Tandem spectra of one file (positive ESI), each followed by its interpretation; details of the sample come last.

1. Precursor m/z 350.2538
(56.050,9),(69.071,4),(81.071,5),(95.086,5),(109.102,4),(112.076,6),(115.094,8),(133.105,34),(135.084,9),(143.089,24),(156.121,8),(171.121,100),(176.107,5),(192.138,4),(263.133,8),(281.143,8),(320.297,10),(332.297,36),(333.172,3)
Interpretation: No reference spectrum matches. No confident formula. Fragments with one fitting formula: 112.076 C6H10NO+, 95.086 C7H11+. It comes off at 12.9 min.

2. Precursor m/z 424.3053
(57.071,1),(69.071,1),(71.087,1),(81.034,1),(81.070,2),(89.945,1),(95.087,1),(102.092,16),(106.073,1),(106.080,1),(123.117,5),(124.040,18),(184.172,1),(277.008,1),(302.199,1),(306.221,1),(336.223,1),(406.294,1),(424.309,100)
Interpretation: Best ion formula, uncertain: C24H42NO5+. A better scan would help confirm this. Estimated probability 0.87. It comes off at 12.9 min.
Peaks:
424.309 C24H42NO5+ precursor
124.040 C6H6NO2+
123.117 C9H15+
102.092 C5H12NO+
95.087 C7H11+
81.070 C6H9+
81.034 C5H5O+
71.087 C5H11+
69.071 C5H9+
57.071 C4H9+

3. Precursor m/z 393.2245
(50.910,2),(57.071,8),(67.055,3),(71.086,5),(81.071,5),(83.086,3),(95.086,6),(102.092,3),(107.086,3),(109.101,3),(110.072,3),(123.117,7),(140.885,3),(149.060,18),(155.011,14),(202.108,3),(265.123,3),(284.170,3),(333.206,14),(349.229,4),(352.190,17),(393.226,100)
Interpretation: Best ion formula, uncertain: C20H34NaO6+. This spectrum alone may not be enough to confirm it. Estimated probability 0.63. It comes off at 12.9 min.
Chance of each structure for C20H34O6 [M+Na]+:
TXB2, CCCCCC(O)C=CC1OC(O)CC(O)C1CC=CCCCC(=O)O: 29%
6-keto-PGF1a, CCCCCC(O)C=CC1C(O)CC(O)C1CC(=O)CCCCC(=O)O: 4%
other: 67%
Peaks:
393.226 C20H34NaO6+ precursor
333.206 C18H30NaO4+ loss of C2H4O2
149.060 C9H9O2+
123.117 C9H15+
109.101 C8H13+
107.086 C8H11+
95.086 C7H11+
83.086 C6H11+
81.071 C6H9+
71.086 C5H11+
67.055 C5H7+
57.071 C4H9+

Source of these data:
Source given for the study: cereal vinegar sediment (food)
Mass spectrometer: Q Exactive HF-X
Preparation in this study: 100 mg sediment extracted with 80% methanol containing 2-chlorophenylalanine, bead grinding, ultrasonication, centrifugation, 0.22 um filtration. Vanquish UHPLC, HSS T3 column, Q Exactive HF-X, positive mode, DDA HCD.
Method: positive mode, HSS T3, Q Exactive HF-X
Extract: 80% methanol
Material: cereal vinegar sediment
Title: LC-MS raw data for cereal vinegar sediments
